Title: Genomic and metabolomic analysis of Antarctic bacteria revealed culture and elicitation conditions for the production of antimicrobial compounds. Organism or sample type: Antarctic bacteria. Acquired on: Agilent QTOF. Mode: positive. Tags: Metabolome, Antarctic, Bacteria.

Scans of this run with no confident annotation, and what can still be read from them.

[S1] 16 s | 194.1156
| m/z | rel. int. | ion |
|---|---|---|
| 51.023 | 999 | C4H3+ |
| 53.038 | 218 | C4H5+ |
| 56.963 | 88 |  |
| 62.016 | 325 |  |
| 63.022 | 298 | C5H3+ |
| 64.027 | 79 |  |
| 66.041 | 96 |  |
| 67.020 | 188 |  |
| 77.040 | 392 | C6H5+ |
| 78.040 | 128 |  |
| 79.017 | 143 | C5H3O+ |
| 89.037 | 145 | C7H5+ |
| 90.049 | 87 |  |
| 107.045 | 175 |  |
-> Ion formula probably C11H16NO2+. A better scan would help confirm this. Confidence 0.88.

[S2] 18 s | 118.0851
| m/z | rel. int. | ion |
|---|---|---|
| 55.935 | 283 |  |
| 58.064 | 999 | C3H8N+ (loss of C2H4O2) |
| 63.927 | 68 |  |
| 67.028 | 149 |  |
-> Ion formula probably C5H12NO2+. Confidence 0.88.

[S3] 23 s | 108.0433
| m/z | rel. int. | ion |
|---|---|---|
| 50.014 | 451 |  |
| 51.020 | 361 |  |
| 51.940 | 113 |  |
| 53.038 | 157 | C4H5+ (loss of C2HNO) |
| 53.997 | 999 | C2NO+ (loss of C4H6) |
| 55.933 | 72 |  |
| 62.013 | 233 |  |
| 67.040 | 78 |  |
| 75.008 | 387 |  |
| 76.016 | 305 |  |
| 80.049 | 225 | C5H6N+ (loss of CO) |
| 94.024 | 50 |  |
-> C6H6NO+; most likely C6H5NO as [M+H]+. No structure assigned. A better scan would help confirm this. Confidence 0.91.

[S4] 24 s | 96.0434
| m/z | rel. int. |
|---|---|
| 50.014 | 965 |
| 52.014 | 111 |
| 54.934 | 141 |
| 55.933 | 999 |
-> Ion formula probably C5H6NO+. Much of the strong signal is not assigned to this ion.

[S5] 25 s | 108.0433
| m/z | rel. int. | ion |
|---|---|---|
| 50.014 | 756 |  |
| 51.020 | 350 |  |
| 52.017 | 530 | C3H2N+ (loss of C3H4O) |
| 53.039 | 276 | C4H5+ (loss of C2HNO) |
| 53.995 | 92 |  |
| 55.935 | 999 |  |
| 62.015 | 191 |  |
| 63.927 | 104 |  |
| 66.010 | 109 |  |
| 67.042 | 402 |  |
| 80.048 | 120 |  |
-> C6H6NO+; most likely C6H5NO as [M+H]+. No structure assigned. Confidence 0.83.
Structure candidates for C6H5NO [M+H]+, most likely first: Pyridine-3-carbaldehyde, O=Cc1cccnc1: 0.17; something else: 0.83

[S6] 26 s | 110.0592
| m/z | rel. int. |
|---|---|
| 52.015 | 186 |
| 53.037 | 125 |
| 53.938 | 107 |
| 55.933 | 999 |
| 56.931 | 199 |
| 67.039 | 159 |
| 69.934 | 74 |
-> The ion is C6H8NO+. A better scan would help confirm this. Much of the strong signal is not assigned to this ion.

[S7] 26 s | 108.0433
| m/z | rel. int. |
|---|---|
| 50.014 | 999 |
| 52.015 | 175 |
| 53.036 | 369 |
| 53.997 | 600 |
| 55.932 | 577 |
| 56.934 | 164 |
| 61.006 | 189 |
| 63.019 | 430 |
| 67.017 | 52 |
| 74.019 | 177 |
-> The ion is C6H6NO+. A better scan would help confirm this. Much of the strong signal is not assigned to this ion.

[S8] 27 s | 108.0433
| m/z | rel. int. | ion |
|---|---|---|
| 50.014 | 999 |  |
| 51.023 | 382 | C4H3+ (loss of C2H3NO) |
| 52.017 | 104 |  |
| 53.039 | 374 | C4H5+ (loss of C2HNO) |
| 53.939 | 38 |  |
| 53.997 | 942 | C2NO+ (loss of C4H6) |
| 55.020 | 343 |  |
| 55.933 | 708 |  |
| 61.009 | 112 |  |
| 76.014 | 148 |  |
| 80.046 | 509 |  |
-> C6H6NO+; most likely C6H5NO as [M+H]+. No structure assigned. Confidence 0.89.
